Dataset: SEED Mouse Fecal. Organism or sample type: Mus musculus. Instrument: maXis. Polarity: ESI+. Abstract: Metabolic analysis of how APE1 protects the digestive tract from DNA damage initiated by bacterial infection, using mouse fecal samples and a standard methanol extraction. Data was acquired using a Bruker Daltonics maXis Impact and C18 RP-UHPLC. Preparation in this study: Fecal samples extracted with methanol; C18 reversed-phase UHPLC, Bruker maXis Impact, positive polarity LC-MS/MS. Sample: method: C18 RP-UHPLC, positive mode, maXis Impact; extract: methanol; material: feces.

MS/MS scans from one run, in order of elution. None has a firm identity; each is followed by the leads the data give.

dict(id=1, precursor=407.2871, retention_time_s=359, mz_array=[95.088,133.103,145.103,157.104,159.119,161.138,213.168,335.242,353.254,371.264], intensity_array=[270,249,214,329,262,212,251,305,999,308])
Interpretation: Precursor loses 2 H2O to 371.264, 3 H2O to 353.254.

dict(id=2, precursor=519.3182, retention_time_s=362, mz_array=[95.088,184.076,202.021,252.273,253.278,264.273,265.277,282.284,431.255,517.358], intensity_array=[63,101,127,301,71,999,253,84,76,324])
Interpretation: Best ion formula, uncertain: C25H47N2O7S+. Much of the strong signal is not assigned to this ion.

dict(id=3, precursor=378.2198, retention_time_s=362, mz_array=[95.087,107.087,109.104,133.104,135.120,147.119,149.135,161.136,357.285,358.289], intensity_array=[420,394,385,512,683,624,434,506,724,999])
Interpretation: By mass alone: 107.087 C8H11+, 95.087 C7H11+.
